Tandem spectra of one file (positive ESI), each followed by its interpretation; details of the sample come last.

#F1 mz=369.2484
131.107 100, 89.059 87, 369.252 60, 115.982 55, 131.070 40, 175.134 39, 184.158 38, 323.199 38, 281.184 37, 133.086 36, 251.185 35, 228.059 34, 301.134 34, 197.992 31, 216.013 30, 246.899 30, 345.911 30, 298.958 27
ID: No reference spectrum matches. Formula: undetermined. Small ions: 131.107 C7H15O2+, 89.059 C4H9O2+. Often a marker: 89.059 (polyethylene glycol unit); isomers are possible. Retention 203 s.

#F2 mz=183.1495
156.139 100 "C9H18NO+ (loss of HCN)", 183.149 66 "C10H19N2O+ precursor", 159.968 20, 157.144 16, 158.143 6, 140.992 5, 142.009 5, 95.108 5, 150.093 5, 125.990 5, 141.957 5, 143.992 5, 86.066 4, 131.016 4, 97.969 4, 113.962 4, 165.090 4, 163.071 3
ID: C10H19N2O+; most likely C10H18N2O as [M+H]+. No structure assigned. A better scan would help confirm this. Retention 204 s.

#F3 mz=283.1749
133.087 100 "C6H13O3+", 283.174 87 "C12H27O7+ precursor", 177.112 41 "C8H17O4+", 89.059 37 "C4H9O2+", 195.127 19, 239.152 17, 177.136 12, 85.103 11, 261.902 10, 179.116 10, 205.129 10, 142.985 9, 205.044 9, 145.012 8, 178.111 8, 124.123 8, 134.085 8, 183.096 8
ID: C12H27O7+; most likely C12H26O7 as [M+H]+. No structure assigned. A better scan would help confirm this. Retention 204 s.
Ranked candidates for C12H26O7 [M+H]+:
  Hexaethylene glycol, OCCOCCOCCOCCOCCOCCO 0.35
  something else 0.65

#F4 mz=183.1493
156.138 100 "C9H18NO+ (loss of HCN)", 183.149 57 "C10H19N2O+ precursor", 159.970 12, 143.999 10, 176.983 7, 141.962 5, 157.139 5, 156.055 5, 176.948 5, 97.969 5, 125.059 5, 98.962 4, 115.978 4, 177.981 4, 114.955 4, 100.987 4, 173.007 4, 113.961 3
ID: C10H19N2O+; most likely C10H18N2O as [M+H]+. No structure assigned. A better scan would help confirm this. Retention 206 s.

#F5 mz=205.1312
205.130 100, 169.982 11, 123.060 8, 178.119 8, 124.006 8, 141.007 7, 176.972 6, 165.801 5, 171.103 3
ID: Best ion formula, uncertain: C10H18N2NaO+. A better scan would help confirm this. Retention 206 s.

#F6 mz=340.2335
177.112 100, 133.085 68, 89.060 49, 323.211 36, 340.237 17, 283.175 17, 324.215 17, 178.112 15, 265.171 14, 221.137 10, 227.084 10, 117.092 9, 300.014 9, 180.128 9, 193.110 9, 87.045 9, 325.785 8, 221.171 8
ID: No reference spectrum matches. Candidate ion formulas, none certain: C15H34NO7+ 0.62. If right, neutral C15H30O7, [M+NH4]+. Under C15H34NO7+: fragment formulas: 283.175 C12H27O7+, 221.137 C10H21O5+, 177.112 C8H17O4+, 133.085 C6H13O3+, 117.092 C6H13O2+, 89.060 C4H9O2+, 87.045 C4H7O2+. Retention 207 s.

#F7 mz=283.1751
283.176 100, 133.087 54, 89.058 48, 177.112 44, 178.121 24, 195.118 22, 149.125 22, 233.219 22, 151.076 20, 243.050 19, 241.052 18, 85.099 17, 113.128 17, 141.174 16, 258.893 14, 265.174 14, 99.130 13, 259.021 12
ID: C12H27O7+; most likely C12H26O7 as [M+H]+. No structure assigned. Retention 207 s.

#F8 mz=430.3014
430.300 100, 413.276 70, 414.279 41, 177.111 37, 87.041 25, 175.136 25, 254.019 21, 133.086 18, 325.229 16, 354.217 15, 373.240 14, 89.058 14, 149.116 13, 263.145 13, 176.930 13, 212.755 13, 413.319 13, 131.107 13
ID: Best ion formula, uncertain: C19H44NO9+. This ion alone may not settle the call. Retention 207 s.

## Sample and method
Species named by the depositors: Homo sapiens
Instrument: maXis
Study design: Personal beauty products brought in by volunteers were analysed by LC-MS/MS to catalogue ingredients that later appear on skin. The products were sampled before the study (T0) and when volunteers returned to their normal routine (weeks 7-9). Each run is one product from one volunteer.
Sample: material: personal beauty product; method: UPLC-Q-TOF maXis positive mode
Data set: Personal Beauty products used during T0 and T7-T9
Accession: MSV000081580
